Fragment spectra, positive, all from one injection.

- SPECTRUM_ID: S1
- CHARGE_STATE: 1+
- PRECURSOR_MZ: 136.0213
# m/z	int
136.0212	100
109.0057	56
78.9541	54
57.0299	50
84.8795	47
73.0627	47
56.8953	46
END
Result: Tentative composition C7H6NS+. Some main peaks are unassigned, so the spectrum may be mixed. Elutes at 19.8 min. CE 30.

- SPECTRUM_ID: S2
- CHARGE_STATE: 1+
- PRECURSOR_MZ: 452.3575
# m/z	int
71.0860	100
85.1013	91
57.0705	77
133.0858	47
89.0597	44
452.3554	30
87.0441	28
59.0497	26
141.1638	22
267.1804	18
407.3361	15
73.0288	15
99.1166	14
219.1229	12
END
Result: Likely formula C23H46O7 ([M+NH4]+, ion C23H50NO7+). (p = 0.90). Elutes at 14.7 min. CE 30.
Fragment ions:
m/z 452.3554 C23H50NO7+ precursor
m/z 407.3361 C22H47O6+ loss of CH3NO
m/z 267.1804 C12H27O6+ loss of C11H23NO
m/z 219.1229 C10H19O5+
m/z 141.1638 C10H21+
m/z 99.1166 C7H15+
m/z 89.0597 C4H9O2+
m/z 87.0441 C4H7O2+
m/z 85.1013 C6H13+
m/z 73.0288 C3H5O2+
m/z 71.0860 C5H11+
m/z 59.0497 C3H7O+
m/z 57.0705 C4H9+

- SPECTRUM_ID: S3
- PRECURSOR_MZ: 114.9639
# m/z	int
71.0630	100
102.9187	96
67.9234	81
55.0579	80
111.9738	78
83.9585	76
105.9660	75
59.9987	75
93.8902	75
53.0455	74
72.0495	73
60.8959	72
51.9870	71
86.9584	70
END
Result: Reads as inorganic or metal-containing ion. (p = 0.65) The spectrum may be mixed. Elutes at 18.2 min. CE 30.

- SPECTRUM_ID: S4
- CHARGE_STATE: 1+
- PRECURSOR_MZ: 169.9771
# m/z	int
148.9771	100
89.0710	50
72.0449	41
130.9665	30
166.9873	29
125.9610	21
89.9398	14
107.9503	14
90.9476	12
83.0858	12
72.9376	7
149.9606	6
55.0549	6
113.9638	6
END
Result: Reads as inorganic or metal-containing ion. (p = 0.80) The spectrum may be mixed. Elutes at 19.5 min. CE 30.

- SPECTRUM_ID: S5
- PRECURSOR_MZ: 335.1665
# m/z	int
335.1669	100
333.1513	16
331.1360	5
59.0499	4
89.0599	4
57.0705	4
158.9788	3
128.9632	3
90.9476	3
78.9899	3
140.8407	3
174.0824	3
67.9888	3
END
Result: Fragments with one fitting formula: 89.0599 C4H9O2+, 57.0705 C4H9+. Possible markers: 89.0599 (polyethylene glycol unit). Formula: undetermined. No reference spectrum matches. Elutes at 14.8 min. CE 30.

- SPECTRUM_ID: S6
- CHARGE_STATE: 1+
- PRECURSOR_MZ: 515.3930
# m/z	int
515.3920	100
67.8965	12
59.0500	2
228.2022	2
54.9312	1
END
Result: Ion formula C27H56NaO7+; adduct and structure open. Another ion of the same compound would help confirm this. Elutes at 15.5 min. CE 30.

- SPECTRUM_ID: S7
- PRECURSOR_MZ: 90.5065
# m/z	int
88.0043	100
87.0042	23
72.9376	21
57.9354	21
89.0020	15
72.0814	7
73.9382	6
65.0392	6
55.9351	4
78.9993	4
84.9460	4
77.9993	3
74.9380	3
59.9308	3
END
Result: Formula: undetermined. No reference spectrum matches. The spectrum may be mixed. Elutes at 18.3 min. CE 30.

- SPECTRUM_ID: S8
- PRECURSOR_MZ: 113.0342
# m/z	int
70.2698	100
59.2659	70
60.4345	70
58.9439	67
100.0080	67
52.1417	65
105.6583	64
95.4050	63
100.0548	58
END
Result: Tentative composition C4H5N2O2+. Some main peaks are unassigned, so the spectrum may be mixed. The spectrum may be mixed. Elutes at 18.3 min. CE 30.

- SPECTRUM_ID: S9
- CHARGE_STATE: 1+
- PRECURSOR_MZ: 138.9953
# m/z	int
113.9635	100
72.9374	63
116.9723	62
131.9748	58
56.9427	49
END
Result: Reads as inorganic or metal-containing ion. (p = 0.65). Elutes at 15.2 min. CE 30.

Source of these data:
MS platform: Thermo Scientific Q Exactive Plus
